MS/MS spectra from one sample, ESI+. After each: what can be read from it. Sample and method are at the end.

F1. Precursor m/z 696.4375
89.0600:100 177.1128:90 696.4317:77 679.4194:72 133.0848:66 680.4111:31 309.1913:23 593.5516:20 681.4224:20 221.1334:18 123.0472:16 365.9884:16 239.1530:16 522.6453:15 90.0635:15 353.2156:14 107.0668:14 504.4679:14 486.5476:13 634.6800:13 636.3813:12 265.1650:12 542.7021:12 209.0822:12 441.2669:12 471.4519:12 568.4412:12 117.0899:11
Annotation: [M+NH4]+ of C30H62O16: HO-PEG15-OH, OCCOCCOCCOCCOCCOCCOCCOCCOCCOCCOCCOCCOCCOCCOCCO. Retention time: 2.0 min.

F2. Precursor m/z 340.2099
89.0596:100 133.0861:61 124.0813:30 80.0554:23 102.0679:21 177.1122:16 87.0437:14[C4H7O2+] 111.0731:13 155.1007:11 134.0891:7 283.1752:6 333.9021:5 146.0914:5 86.0953:5[C5H12N+] 195.1178:5 90.0640:4 239.1624:4[C14H23O3+]
Annotation: Ion formula probably C18H30NO5+. This scan alone may not settle the call. Confidence 0.55. Retention time: 2.1 min.

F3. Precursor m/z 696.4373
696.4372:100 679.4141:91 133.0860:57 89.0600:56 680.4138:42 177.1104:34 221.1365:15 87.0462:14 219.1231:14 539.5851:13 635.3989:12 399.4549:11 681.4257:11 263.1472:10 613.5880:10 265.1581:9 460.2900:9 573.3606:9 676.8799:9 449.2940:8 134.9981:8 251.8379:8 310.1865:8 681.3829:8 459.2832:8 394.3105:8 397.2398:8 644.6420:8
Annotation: Ion formula probably C30H66NO16+. This scan alone may not settle the call. Retention time: 2.1 min.

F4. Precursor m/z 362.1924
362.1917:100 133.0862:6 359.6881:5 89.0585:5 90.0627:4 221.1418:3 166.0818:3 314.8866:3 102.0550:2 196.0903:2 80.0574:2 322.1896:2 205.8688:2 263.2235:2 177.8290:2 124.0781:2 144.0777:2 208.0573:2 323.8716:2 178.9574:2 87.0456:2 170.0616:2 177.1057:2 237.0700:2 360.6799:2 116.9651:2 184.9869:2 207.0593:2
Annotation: Ion formula probably C18H29NNaO5+. This ion alone may not settle the call. Retention time: 2.0 min.

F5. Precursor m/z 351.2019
89.0597:100[C4H9O2+] 133.0859:44[C6H13O3+] 177.1106:30[C8H17O4+] 144.0787:27 349.1816:12 87.0430:11[C4H7O2+] 283.1845:11 102.0691:10 182.0872:10 221.1373:9[C10H21O5+] 90.0634:9 188.1061:8 333.1441:8 271.1130:8 336.6538:8 230.1057:7 210.1169:7 121.0144:6 134.0877:6 165.0925:6 146.0923:6 284.1842:6 166.0773:5 170.0566:5 131.0716:5 210.0623:5 165.0713:5 84.0452:5
Annotation: Ion formula probably C16H31O8+. This scan alone may not settle the call. Confidence 0.76. Retention time: 2.1 min.
Candidates for C16H30O8 [M+H]+, with the chance of each: 0.10 C#COCCOCCOCCOCCOCCOCCOCCO | 0.08 OCCOCCOCCOCC#CCOCCOCCOCCO | 0.82 not listed

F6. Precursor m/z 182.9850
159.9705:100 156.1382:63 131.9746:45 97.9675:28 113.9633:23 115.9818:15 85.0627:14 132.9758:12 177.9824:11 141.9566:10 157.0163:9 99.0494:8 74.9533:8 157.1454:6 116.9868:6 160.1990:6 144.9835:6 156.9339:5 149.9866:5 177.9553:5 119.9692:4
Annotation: Likely inorganic or metal-containing ion. Confidence 0.80. Retention time: 2.0 min.

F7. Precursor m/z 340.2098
89.0592:100 133.0861:44 177.1116:28 80.0546:15 124.0805:15 102.0674:13 134.0874:7 146.0953:5[C10H12N+]
Annotation: Ion formula probably C18H30NO5+. This scan alone may not settle the call. Confidence 0.68. Retention time: 2.1 min.

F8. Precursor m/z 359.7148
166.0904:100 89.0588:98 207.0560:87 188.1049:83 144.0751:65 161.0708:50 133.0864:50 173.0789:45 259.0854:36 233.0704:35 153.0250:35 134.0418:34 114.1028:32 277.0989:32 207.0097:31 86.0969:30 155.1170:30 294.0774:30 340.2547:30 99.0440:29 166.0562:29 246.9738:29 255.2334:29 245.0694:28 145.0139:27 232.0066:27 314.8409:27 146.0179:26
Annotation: Small ions: 133.0864 C6H13O3+, 99.0440 C5H7O2+, 89.0588 C4H9O2+, 86.0969 C5H12N+. Commonly read as 133.0864 (polyethylene glycol unit), 89.0588 (polyethylene glycol unit), 86.0969 (leucine or isoleucine immonium), though other structures fit. Retention time: 2.1 min.

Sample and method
Source: Homo sapiens
Acquired on: maXis
Sample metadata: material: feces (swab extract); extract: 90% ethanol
Study: AMG 500 09202016
